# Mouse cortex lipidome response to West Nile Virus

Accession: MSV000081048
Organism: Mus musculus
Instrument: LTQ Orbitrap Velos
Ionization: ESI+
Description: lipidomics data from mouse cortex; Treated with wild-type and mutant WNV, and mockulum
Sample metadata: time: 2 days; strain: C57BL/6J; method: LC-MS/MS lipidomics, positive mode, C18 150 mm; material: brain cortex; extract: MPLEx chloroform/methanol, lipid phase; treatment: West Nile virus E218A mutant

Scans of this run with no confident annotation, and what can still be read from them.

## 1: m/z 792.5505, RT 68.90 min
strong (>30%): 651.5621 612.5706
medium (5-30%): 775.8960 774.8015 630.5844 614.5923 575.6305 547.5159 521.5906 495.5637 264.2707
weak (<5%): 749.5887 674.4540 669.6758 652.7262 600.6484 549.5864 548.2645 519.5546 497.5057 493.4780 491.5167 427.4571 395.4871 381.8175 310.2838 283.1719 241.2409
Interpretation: Ion formula probably C45H79NO8P+.
Peak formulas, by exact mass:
612.5706 C41H74NO2+
630.5844 C41H76NO3+

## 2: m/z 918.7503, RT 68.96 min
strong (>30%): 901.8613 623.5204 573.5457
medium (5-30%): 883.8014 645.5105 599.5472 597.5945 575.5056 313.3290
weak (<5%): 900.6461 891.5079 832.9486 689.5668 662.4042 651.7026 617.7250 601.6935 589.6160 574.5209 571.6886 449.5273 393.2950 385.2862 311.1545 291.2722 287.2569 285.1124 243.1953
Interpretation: Ion formula probably C59H100NO6+.
Peak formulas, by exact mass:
573.5457 C35H73O5+
574.5209 C37H68NO3+
597.5945 C42H77O+
645.5105 C40H69O6+

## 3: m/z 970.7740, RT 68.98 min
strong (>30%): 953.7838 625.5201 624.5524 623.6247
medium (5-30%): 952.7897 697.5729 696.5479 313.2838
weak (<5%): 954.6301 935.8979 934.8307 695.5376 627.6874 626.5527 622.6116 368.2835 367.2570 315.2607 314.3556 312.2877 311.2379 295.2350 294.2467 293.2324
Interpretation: Ion formula probably C63H102NO6+. The selected precursor is its M+2 isotope peak.

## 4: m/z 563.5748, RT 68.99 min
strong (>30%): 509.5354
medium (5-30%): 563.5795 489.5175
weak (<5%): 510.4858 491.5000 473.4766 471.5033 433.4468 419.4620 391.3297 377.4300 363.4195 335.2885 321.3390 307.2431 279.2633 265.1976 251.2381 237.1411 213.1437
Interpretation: Ion formula probably C38H75O2+. This ion alone may not settle the call.

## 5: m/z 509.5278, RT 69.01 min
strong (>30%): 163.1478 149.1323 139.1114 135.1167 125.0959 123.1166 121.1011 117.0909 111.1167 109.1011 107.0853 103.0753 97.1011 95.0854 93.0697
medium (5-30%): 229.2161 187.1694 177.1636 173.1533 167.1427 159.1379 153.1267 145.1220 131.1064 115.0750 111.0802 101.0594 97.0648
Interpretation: Ion formula probably C34H69O2+. Likely class: Fatty Acyls.
Peak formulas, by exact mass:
93.0697 C7H9+
95.0854 C7H11+
97.0648 C6H9O+
97.1011 C7H13+
101.0594 C5H9O2+
103.0753 C5H11O2+
107.0853 C8H11+
109.1011 C8H13+
111.0802 C7H11O+
111.1167 C8H15+
115.0750 C6H11O2+
117.0909 C6H13O2+
121.1011 C9H13+
123.1166 C9H15+
125.0959 C8H13O+
131.1064 C7H15O2+
135.1167 C10H15+
139.1114 C9H15O+
145.1220 C8H17O2+
149.1323 C11H17+
153.1267 C10H17O+
159.1379 C9H19O2+
163.1478 C12H19+
167.1427 C11H19O+
173.1533 C10H21O2+
177.1636 C13H21+
187.1694 C11H23O2+
229.2161 C14H29O2+

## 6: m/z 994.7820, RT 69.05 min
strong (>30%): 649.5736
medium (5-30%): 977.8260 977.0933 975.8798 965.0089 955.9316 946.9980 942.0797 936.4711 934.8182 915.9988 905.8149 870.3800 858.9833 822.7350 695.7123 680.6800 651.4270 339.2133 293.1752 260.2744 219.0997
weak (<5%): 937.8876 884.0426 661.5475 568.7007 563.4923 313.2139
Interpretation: Ion formula probably C65H104NO6+.
Peak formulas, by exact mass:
293.1752 C17H25O4+
651.4270 C43H57NO4+•
822.7350 C54H96NO4+

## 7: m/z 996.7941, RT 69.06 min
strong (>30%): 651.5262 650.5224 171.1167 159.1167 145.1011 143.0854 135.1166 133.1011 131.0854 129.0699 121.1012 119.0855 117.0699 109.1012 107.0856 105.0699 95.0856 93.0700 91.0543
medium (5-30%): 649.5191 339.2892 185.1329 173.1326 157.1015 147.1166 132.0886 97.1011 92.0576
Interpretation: Ion formula probably C65H104NO6+.

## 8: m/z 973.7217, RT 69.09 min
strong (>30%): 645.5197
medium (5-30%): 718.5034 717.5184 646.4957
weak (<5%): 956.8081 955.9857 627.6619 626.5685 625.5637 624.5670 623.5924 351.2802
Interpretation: Ion formula probably C63H98NaO6+.
Peak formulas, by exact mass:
645.5197 C42H70NaO3+
717.5184 C48H70NaO3+

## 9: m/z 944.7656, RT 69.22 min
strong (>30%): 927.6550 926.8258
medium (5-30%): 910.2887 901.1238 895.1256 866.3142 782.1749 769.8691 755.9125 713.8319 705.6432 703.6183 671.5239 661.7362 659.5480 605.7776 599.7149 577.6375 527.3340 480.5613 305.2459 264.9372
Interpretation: Ion formula probably C61H102NO6+.

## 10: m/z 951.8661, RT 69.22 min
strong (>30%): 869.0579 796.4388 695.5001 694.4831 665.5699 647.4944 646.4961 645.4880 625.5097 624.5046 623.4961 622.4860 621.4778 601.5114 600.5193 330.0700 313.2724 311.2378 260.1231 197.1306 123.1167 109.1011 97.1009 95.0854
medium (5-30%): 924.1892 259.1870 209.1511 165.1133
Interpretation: Small ions: 123.1167 C9H15+, 109.1011 C8H13+, 97.1009 C7H13+, 95.0854 C7H11+.

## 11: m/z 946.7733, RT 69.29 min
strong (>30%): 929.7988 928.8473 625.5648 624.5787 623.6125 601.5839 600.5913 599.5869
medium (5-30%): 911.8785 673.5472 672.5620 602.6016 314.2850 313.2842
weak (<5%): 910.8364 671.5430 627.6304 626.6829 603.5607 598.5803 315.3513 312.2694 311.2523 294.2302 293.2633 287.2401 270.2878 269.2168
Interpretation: Ion formula probably C61H102NO6+. The selected precursor is its M+2 isotope peak.

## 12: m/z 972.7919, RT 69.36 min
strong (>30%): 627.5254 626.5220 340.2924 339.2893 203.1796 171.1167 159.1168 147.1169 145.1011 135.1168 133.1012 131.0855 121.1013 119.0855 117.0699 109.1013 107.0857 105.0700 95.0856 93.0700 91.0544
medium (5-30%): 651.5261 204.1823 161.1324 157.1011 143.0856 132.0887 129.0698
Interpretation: Small ions: 171.1167 C13H15+, 161.1324 C12H17+, 159.1168 C12H15+, 157.1011 C12H13+, 147.1169 C11H15+, 145.1011 C11H13+, 143.0856 C11H11+, 135.1168 C10H15+, 133.1012 C10H13+, 131.0855 C10H11+, 129.0698 C10H9+, 121.1013 C9H13+, 119.0855 C9H11+, 117.0699 C9H9+, 109.1013 C8H13+, 107.0857 C8H11+, 105.0700 C8H9+, 95.0856 C7H11+, 93.0700 C7H9+, 91.0544 C7H7+. Commonly read as 91.0544 (benzyl or tropylium), though other structures fit.

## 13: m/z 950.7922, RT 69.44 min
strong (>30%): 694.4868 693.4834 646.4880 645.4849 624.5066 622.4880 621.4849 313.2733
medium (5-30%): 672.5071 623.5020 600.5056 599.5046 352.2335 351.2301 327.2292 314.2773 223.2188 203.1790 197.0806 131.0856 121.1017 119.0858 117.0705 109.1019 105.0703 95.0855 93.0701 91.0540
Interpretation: Small ions: 131.0856 C10H11+, 121.1017 C9H13+, 119.0858 C9H11+, 117.0705 C9H9+, 109.1019 C8H13+, 105.0703 C8H9+, 95.0855 C7H11+, 93.0701 C7H9+, 91.0540 C7H7+. Commonly read as 91.0540 (benzyl or tropylium), though other structures fit.

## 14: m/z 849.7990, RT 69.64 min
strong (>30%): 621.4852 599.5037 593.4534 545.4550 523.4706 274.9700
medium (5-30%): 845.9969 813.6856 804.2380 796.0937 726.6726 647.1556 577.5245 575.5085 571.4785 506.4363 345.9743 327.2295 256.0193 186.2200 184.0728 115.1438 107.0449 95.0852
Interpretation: Ion formula probably C53H105N2O5+. A better scan would help confirm this.

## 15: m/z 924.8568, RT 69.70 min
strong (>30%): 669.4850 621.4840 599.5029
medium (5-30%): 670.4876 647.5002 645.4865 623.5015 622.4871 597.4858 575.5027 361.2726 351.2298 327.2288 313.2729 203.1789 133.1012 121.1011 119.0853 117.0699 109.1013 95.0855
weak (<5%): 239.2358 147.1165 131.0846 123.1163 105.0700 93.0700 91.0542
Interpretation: Small ions: 133.1012 C10H13+, 121.1011 C9H13+, 119.0853 C9H11+, 117.0699 C9H9+, 109.1013 C8H13+, 95.0855 C7H11+.
